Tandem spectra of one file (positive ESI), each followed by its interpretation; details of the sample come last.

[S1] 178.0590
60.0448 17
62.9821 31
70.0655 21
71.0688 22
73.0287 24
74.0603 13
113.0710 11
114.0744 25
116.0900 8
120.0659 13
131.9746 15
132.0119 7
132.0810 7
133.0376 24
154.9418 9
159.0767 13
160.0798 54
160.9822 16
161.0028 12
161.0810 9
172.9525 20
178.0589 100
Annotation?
Tentative composition C6H9N3NaO2+. This ion alone may not settle the call. Retention time: 0.3 min.

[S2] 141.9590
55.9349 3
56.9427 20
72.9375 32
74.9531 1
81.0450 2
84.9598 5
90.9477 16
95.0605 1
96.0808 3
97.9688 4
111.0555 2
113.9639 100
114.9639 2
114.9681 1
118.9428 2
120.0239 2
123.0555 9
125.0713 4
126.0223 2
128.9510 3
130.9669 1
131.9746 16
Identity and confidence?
Reads as inorganic or metal-containing ion. Retention time: 0.3 min.

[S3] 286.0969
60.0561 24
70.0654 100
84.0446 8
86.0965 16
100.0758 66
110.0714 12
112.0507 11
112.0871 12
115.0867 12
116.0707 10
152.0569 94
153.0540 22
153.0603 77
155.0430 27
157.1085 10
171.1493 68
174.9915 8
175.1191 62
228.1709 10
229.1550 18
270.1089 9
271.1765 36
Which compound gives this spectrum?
By mass alone: 157.1085 C6H13N4O+, 116.0707 C5H10NO2+, 115.0867 C5H11N2O+, 112.0871 C5H10N3+, 112.0507 C4H6N3O+, 110.0714 C5H8N3+, 100.0758 C5H10NO+, 86.0965 C5H12N+, 84.0446 C4H6NO+, 70.0654 C4H8N+. Often a marker: 86.0965 (leucine or isoleucine immonium), 70.0654 (proline immonium); isomers are possible. Retention time: 0.4 min.

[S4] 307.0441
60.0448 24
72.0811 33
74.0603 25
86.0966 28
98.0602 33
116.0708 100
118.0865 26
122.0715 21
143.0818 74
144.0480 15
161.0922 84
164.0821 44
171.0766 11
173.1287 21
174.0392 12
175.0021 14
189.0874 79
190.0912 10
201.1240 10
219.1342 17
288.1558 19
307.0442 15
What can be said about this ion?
Tentative composition C10H12KN4O5+. This ion alone may not settle the call. Retention time: 0.4 min.
Peaks: m/z 307.0442 C10H12KN4O5+ precursor; m/z 175.0021 C5H4KN4O+; m/z 174.0392 C6H8NO5+; m/z 171.0766 C7H11N2O3+; m/z 164.0821 C8H10N3O+; m/z 143.0818 C6H11N2O2+; m/z 122.0715 C6H8N3+; m/z 116.0708 C5H10NO2+; m/z 98.0602 C5H8NO+; m/z 74.0603 C3H8NO+; m/z 72.0811 C4H10N+; m/z 60.0448 C2H6NO+

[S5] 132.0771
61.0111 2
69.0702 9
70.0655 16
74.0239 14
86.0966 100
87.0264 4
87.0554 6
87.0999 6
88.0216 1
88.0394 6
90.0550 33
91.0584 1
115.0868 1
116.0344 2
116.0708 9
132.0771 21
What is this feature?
The ion is C4H10N3O2+. Some main peaks are unassigned, so the spectrum may be mixed. Retention time: 0.3 min.

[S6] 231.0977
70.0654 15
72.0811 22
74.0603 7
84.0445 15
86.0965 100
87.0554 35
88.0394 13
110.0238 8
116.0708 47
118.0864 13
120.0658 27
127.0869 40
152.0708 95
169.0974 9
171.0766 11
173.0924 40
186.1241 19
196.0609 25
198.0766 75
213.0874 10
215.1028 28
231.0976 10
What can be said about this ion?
Tentatively Aspartyl-proline, NC(CC(=O)O)C(=O)N1CCCC1C(=O)O or a related isomer (C9H14N2O5, [M+H]+). Class: Carboxylic acids and derivatives. Retention time: 0.3 min.
Structure candidates for C9H14N2O5 [M+H]+, most likely first: Aspartyl-proline, NC(CC(=O)O)C(=O)N1CCCC1C(=O)O, p=53%; none of these, p=47%
Peaks: m/z 231.0976 C9H15N2O5+ precursor; m/z 213.0874 C9H13N2O4+; m/z 196.0609 C9H10NO4+; m/z 173.0924 C7H13N2O3+; m/z 171.0766 C7H11N2O3+; m/z 169.0974 C8H13N2O2+; m/z 152.0708 C8H10NO2+; m/z 127.0869 C6H11N2O+; m/z 120.0658 C4H10NO3+; m/z 118.0864 C5H12NO2+; m/z 116.0708 C5H10NO2+; m/z 110.0238 C5H4NO2+; m/z 88.0394 C3H6NO2+; m/z 87.0554 C3H7N2O+; m/z 86.0965 C5H12N+; m/z 84.0445 C4H6NO+; m/z 74.0603 C3H8NO+; m/z 72.0811 C4H10N+; m/z 70.0654 C4H8N+

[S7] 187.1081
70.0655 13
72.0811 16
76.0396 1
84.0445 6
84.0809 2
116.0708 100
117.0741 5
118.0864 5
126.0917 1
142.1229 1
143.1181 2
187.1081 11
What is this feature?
Likely formula C8H14N2O3 ([M+H]+, ion C8H15N2O3+). Retention time: 0.3 min.
Structure candidates for C8H14N2O3 [M+H]+, most likely first: Alanyl-proline, CC(N)C(=O)N1CCCC1C(=O)O, p=30%; 1-[2-(methylamino)acetyl]pyrrolidine-2-carboxylic acid, CNCC(=O)N1CCCC1C(=O)O, p=3%; none of these, p=67%
Peaks: m/z 187.1081 C8H15N2O3+ precursor; m/z 118.0864 C5H12NO2+; m/z 116.0708 C5H10NO2+; m/z 84.0445 C4H6NO+; m/z 72.0811 C4H10N+; m/z 70.0655 C4H8N+

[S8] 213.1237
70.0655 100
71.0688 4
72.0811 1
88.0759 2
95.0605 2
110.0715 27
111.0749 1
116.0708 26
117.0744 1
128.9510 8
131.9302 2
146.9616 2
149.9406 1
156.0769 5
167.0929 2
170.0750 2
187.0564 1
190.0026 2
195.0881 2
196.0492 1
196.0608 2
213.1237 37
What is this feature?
Likely formula C10H16N2O3 ([M+H]+, ion C10H17N2O3+). Class: Carboxylic acids and derivatives. This scan alone may not settle the call. Retention time: 0.3 min.
Structure candidates for C10H16N2O3 [M+H]+, most likely first: Pro-Pro, O=C(O)C1CCCN1C(=O)C1CCCN1, p=37%; none of these, p=63%
Peaks: m/z 213.1237 C10H17N2O3+ precursor; m/z 116.0708 C5H10NO2+; m/z 70.0655 C4H8N+

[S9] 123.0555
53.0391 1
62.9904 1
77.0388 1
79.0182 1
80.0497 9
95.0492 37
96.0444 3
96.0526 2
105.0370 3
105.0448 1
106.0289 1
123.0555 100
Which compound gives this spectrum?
The ion is C6H7N2O+. Retention time: 0.3 min.

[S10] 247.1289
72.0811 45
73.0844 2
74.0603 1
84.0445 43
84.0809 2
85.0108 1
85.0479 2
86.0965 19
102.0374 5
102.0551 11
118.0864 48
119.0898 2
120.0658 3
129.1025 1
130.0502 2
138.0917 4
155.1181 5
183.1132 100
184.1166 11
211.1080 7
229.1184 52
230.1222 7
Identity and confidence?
Tentatively H-glu-val-oh, CC(C)C(NC(=O)C(N)CCC(=O)O)C(=O)O or a related isomer (C10H18N2O5, [M+H]+). Class: Carboxylic acids and derivatives. Retention time: 0.4 min.
Structure candidates for C10H18N2O5 [M+H]+, most likely first: H-glu-val-oh, CC(C)C(NC(=O)C(N)CCC(=O)O)C(=O)O, p=65%; gamma-glutamylvaline, CC(C)C(NC(=O)CCC(N)C(=O)O)C(=O)O, p=4%; none of these, p=31%
Peaks: m/z 229.1184 C10H17N2O4+; m/z 211.1080 C10H15N2O3+; m/z 183.1132 C9H15N2O2+; m/z 155.1181 C8H15N2O+; m/z 138.0917 C8H12NO+; m/z 118.0864 C5H12NO2+; m/z 102.0551 C4H8NO2+; m/z 86.0965 C5H12N+; m/z 84.0445 C4H6NO+; m/z 72.0811 C4H10N+

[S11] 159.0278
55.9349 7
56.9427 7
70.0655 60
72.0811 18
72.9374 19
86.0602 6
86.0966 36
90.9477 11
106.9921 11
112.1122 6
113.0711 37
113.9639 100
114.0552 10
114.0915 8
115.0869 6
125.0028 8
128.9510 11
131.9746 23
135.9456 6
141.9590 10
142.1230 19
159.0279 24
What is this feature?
Reads as inorganic or metal-containing ion. This scan alone may not settle the call. Retention time: 0.3 min.

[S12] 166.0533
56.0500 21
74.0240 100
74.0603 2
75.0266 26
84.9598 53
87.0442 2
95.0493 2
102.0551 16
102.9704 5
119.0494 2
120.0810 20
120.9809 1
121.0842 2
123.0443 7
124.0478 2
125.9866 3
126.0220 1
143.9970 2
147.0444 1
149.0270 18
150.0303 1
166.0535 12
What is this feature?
[M+H]+ of C5H11NO3S, probably Methionine sulfoxide, C[S+]([O-])CCC(N)C(=O)O. Class: Carboxylic acids and derivatives. Retention time: 0.3 min.
Structure candidates for C5H11NO3S [M+H]+, most likely first: Methionine sulfoxide, C[S+]([O-])CCC(N)C(=O)O, p=81%; none of these, p=19%
Peaks: m/z 166.0535 C5H12NO3S+ precursor; m/z 149.0270 C5H9O3S+; m/z 102.0551 C4H8NO2+ (piece *CCC(N)C(=O)O); m/z 74.0240 C2H4NO2+; m/z 56.0500 C3H6N+

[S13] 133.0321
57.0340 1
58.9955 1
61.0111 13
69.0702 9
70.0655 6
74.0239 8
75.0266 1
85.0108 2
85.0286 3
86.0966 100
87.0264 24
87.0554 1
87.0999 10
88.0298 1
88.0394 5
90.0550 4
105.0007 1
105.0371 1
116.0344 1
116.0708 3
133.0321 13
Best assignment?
Mass differences fit CH2O2 to 87.0264. By mass alone: 69.0702 C5H9+. Retention time: 0.3 min.

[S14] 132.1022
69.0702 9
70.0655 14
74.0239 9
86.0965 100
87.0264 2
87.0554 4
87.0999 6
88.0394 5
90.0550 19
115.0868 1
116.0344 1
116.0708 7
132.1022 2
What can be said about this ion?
Tentatively Leucine, CC(C)CC(N)C(=O)O or a related isomer (C6H13NO2, [M+H]+). Class: Carboxylic acids and derivatives. Retention time: 0.3 min.
Structure candidates for C6H13NO2 [M+H]+, most likely first: Leucine, CC(C)CC(N)C(=O)O, p=68%; Isoleucine, CCC(C)C(N)C(=O)O, p=3%; none of these, p=29%
Peaks: m/z 132.1022 C6H14NO2+ precursor; m/z 116.0708 C5H10NO2+; m/z 90.0550 C3H8NO2+; m/z 88.0394 C3H6NO2+; m/z 86.0965 C5H12N+; m/z 74.0239 C2H4NO2+; m/z 70.0655 C4H8N+; m/z 69.0702 C5H9+

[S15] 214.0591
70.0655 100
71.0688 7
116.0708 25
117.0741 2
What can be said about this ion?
Tentative composition C6H13KN3O3+. This scan alone may not settle the call. Retention time: 0.3 min.
Structure candidates for C6H13N3O3 [M+K]+, most likely first: Citrulline, NC(=O)NCCCC(N)C(=O)O, p=20%; none of these, p=80%
Peaks: m/z 116.0708 C5H10NO2+; m/z 70.0655 C4H8N+

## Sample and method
Sample origin: Homo sapiens
Acquired on: Q Exactive
Study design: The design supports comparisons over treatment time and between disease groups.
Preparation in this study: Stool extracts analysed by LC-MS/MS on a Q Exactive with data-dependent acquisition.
Sample metadata: time: week 3; material: feces; clinical group: ulcerative colitis
Study: Untargeted Metabolomics Samples UCSD
Keywords: untargeted metabolomics, LCMS
